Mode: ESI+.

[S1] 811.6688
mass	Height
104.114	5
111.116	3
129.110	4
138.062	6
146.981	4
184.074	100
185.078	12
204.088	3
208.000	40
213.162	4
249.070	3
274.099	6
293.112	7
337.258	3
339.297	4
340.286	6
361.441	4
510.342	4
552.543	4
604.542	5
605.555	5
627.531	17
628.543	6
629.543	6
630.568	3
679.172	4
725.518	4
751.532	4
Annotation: Probably SM 42:3;O2, C47H91N2O6P, as [M+H]+. RT 6.3 min.
Assigned peaks: 628.543 = C37H75NO4P+; 604.542 = C35H75NO4P+; 340.286 = C20H38NO3+; 208.000 = C5H7NO6P+

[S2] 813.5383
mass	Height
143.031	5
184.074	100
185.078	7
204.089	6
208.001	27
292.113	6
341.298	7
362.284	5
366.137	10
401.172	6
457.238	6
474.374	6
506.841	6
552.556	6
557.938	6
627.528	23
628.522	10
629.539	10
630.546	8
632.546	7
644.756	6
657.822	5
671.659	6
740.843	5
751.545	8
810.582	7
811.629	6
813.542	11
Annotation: Ion formula probably C44H79NO10P+. The selected precursor is its M+1 isotope peak. RT 6.4 min.

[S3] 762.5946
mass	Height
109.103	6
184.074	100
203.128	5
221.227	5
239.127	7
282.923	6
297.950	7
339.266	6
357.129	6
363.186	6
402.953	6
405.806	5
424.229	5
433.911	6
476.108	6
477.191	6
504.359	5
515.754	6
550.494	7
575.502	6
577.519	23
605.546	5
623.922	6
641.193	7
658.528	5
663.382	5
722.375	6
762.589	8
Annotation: Tentatively the lipid PC 34:0 (C42H84NO8P, [M+H]+). RT 6.5 min.
Assigned peaks: 605.546 = C39H73O4+; 577.519 = C37H69O4+; 550.494 = C31H69NO4P+; 239.127 = C13H19O4+; 221.227 = C16H29+; 203.128 = C10H19O4+

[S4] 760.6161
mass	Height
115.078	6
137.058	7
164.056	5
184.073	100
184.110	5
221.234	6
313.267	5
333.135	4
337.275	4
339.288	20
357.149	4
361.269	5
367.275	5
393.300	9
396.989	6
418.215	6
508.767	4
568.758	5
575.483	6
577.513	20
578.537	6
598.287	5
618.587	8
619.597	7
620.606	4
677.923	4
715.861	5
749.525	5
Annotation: Ion formula probably C43H87NO7P+. RT 6.7 min.
Assigned peaks: 619.597 = C41H79O3+; 577.513 = C37H69O4+; 393.300 = C24H41O4+; 361.269 = C23H37O3+; 339.288 = C21H39O3+; 337.275 = C21H37O3+; 137.058 = C8H9O2+

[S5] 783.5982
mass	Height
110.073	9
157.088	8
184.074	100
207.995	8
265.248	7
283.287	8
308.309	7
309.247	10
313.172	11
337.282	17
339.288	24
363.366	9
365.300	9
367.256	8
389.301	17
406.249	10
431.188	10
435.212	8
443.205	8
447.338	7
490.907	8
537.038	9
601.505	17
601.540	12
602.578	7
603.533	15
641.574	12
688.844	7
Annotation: Probably PC O-36:5, C44H80NO7P, as [M+NH4]+. RT 7.1 min.
Assigned peaks: 337.282 = C20H37N2O2+

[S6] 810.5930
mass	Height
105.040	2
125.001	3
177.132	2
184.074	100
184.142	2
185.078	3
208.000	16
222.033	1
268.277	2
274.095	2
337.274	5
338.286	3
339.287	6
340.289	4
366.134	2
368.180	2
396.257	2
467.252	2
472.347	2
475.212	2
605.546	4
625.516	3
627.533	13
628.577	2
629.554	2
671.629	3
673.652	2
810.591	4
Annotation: Tentatively the lipid PC 38:4 (C46H84NO8P, [M+H]+). RT 7.2 min.
Assigned peaks: 810.591 = C46H85NO8P+ precursor; 627.533 = C41H71O4+; 605.546 = C39H73O4+; 339.287 = C21H39O3+; 337.274 = C21H37O3+; 208.000 = C5H7NO6P+

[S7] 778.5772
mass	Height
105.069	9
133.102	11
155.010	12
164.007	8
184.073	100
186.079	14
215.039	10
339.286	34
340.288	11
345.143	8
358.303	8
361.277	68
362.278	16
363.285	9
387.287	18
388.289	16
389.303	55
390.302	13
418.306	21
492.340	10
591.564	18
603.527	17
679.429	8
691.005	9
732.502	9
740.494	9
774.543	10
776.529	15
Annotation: Ion formula probably C45H81NO7P+. Class: Glycerophospholipids. This scan alone may not settle the call. RT 7.2 min.
Assigned peaks: 492.340 = C25H51NO6P+; 390.302 = C24H40NO3+; 389.303 = C25H41O3+; 387.287 = C25H39O3+; 345.143 = C16H26O6P+; 339.286 = C21H39O3+; 155.010 = C3H8O5P+; 133.102 = C10H13+; 105.069 = C8H9+

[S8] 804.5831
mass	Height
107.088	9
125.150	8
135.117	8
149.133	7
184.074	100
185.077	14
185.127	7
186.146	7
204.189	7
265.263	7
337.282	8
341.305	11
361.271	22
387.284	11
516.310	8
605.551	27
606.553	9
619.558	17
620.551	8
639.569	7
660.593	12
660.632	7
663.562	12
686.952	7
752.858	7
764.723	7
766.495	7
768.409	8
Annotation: Losses from the precursor: C2H8NO4P to 663.562. By mass alone: 149.133 C11H17+, 135.117 C10H15+. Formula: undetermined. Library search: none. RT 7.3 min.

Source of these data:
Species: Homo sapiens
Acquired on: maXis
Sample: blank or medium control
Extract: ethyl acetate and methanol
Clinical group: cystic fibrosis
Method: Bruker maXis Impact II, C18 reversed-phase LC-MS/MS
Material: sputum
Project: Longitudinal CF Sputum Samples
